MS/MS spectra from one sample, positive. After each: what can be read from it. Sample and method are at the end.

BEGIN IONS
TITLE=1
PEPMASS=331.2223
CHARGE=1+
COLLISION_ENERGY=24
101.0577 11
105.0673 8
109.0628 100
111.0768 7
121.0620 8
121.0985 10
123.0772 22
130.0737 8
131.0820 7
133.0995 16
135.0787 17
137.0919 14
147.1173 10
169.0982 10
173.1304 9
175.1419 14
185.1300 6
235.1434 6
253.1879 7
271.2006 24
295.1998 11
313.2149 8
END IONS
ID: Ion formula C21H31O3+; adduct and structure open. A better scan would help confirm this. Much of the strong signal is not assigned to this ion. RT = 458 s

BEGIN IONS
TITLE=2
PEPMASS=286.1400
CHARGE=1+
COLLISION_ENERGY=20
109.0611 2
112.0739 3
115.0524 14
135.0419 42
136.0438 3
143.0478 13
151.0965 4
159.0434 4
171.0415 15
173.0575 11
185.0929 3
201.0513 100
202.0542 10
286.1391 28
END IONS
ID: Ion formula C17H20NO3+; adduct and structure open. A better scan would help confirm this. Much of the strong signal is not assigned to this ion. RT = 452 s

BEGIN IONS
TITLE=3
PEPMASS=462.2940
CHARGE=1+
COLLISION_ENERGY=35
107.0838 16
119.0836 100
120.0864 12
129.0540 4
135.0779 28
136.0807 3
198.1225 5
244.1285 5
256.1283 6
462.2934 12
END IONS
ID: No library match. Formula: undetermined. Small ions: 119.0836 C9H11+, 107.0838 C8H11+. RT = 457 s

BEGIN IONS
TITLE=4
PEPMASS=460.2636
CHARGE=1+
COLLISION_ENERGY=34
107.0835 23
111.0420 10
119.0840 100 C9H11+
120.0873 16
129.0518 5
131.0837 4 C10H11+
135.0781 34
161.1286 2
END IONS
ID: Ion formula C26H38NO6+; adduct and structure open. A better scan would help confirm this. RT = 454 s

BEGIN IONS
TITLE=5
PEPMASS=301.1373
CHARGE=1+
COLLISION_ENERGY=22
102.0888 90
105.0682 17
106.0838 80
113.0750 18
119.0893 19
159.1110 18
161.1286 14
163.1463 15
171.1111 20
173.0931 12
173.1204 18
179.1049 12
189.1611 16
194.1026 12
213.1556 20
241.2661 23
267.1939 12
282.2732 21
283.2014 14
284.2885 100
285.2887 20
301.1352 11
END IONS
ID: Tentative composition C16H22NaO4+. A better scan would help confirm this. Much of the strong signal is not assigned to this ion. RT = 452 s

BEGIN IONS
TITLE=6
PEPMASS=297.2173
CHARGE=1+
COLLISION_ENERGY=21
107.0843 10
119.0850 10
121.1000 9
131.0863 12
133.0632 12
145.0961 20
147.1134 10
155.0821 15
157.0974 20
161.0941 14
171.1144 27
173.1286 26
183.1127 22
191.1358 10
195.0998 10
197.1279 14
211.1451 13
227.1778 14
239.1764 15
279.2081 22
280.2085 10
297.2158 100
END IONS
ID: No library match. Formula: undetermined. Small ions: 145.0961 C6H13N2O2+, 121.1000 C9H13+, 119.0850 C9H11+, 107.0843 C8H11+. RT = 455 s

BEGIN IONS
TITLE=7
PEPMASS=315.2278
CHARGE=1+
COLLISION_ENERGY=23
107.0838 3
109.0634 100 C7H9O+
109.0973 6
110.0667 5
119.0832 3
121.0991 2
123.0789 9 C8H11O+
133.1000 3
145.0996 2
147.1153 4
159.1137 3
177.1258 2
279.2051 2
297.2165 7
315.2273 12 C21H31O2+ precursor
END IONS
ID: Tentatively progesterone, CC(=O)C1CCC2C3CCC4=CC(=O)CCC4(C)C3CCC12C (C21H30O2, [M+H]+). RT = 452 s.
Structure candidates for C21H30O2 [M+H]+, most likely first: 60% progesterone, CC(=O)C1CCC2C3CCC4=CC(=O)CCC4(C)C3CCC12C; 8% C=C1CCC(O)CC1=CC=C1CCCC2(C)C(C(C)=O)CCC12; 7% CC(=O)C1CCC2C1CCC1(C)C2CCC2=CC(=O)CCC21C; 4% CC(C)C12CCC3C(CCC4=CC(=O)CCC43C)C1CCC2=O; 21% something else

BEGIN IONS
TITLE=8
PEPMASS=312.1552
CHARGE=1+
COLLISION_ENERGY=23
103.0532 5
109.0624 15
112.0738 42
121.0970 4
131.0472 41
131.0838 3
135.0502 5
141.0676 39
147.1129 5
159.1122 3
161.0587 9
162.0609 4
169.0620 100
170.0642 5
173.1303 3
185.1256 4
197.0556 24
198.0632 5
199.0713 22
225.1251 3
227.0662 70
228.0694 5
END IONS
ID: Tentative composition C19H22NO3+. A better scan would help confirm this. Much of the strong signal is not assigned to this ion. RT = 457 s

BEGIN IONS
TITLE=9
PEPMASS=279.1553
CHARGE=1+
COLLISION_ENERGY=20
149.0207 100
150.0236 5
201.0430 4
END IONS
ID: Ion formula C16H23O4+; adduct and structure open. A better scan would help confirm this. Much of the strong signal is not assigned to this ion. RT = 452 s

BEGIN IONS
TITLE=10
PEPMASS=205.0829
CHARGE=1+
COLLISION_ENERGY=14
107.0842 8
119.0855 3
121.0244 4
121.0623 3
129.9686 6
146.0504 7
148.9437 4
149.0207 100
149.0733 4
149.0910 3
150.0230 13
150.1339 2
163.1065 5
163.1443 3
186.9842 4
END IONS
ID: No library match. Formula: undetermined. Mass differences fit C4H8 to 149.0207. Small ions: 107.0842 C8H11+. RT = 455 s

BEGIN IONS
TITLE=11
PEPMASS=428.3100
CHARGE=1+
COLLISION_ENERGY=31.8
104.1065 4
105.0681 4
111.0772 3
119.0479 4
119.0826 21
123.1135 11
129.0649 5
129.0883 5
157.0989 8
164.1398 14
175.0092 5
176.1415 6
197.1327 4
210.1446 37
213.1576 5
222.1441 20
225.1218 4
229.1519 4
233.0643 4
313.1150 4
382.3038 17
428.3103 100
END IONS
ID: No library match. Formula: undetermined. Mass differences fit CH2O2 to 382.3038. Small ions: 129.0649 C5H9N2O2+, 105.0681 C8H9+, 104.1065 C5H14NO+. RT = 453 s

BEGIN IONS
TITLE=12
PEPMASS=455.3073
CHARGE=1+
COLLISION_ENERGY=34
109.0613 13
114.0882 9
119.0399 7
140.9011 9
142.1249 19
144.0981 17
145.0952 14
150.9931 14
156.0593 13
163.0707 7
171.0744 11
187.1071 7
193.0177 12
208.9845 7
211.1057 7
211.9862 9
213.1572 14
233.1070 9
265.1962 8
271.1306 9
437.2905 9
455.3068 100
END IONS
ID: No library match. Formula: undetermined. Small ions: 171.0744 C7H11N2O3+, 145.0952 C6H13N2O2+. RT = 458 s

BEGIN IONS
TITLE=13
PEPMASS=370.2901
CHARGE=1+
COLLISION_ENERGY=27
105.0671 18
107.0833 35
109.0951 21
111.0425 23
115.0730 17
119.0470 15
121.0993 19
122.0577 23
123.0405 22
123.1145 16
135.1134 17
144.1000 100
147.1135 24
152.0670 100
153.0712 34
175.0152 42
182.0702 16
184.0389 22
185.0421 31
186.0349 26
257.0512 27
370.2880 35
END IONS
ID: Tentative composition C21H40NO4+. A better scan would help confirm this. Much of the strong signal is not assigned to this ion. RT = 452 s

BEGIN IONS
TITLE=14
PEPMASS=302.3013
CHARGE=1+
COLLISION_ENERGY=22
102.0902 8
105.0319 1
106.0846 18
109.0617 1
119.0849 2
123.1210 1
135.0394 1
135.1125 1
144.0891 2
147.1117 1
148.1181 1
174.1347 1
187.1068 1
240.2653 1 C16H34N+
258.2751 2
259.2756 1
270.1165 1
284.2912 8 C18H38NO+
285.2926 1
302.3022 100 C18H40NO2+ precursor
END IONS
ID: Ion formula C18H40NO2+; adduct and structure open. A better scan would help confirm this. RT = 452 s

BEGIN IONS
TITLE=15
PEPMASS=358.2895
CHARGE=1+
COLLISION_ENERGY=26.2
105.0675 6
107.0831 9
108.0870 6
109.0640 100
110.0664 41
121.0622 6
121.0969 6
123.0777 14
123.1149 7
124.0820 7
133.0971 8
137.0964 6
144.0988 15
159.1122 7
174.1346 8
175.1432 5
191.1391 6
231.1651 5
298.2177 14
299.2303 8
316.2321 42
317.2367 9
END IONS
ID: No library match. Formula: undetermined. Small ions: 123.1149 C9H15+, 109.0640 C7H9O+. RT = 449 s

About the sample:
Organism or sample type: Homo sapiens
Instrument: Agilent 6550 QTOF
Sample: method: RPLC positive mode; material: follicular fluid; sample source: Follicular fluid; fertility status: Control
Project: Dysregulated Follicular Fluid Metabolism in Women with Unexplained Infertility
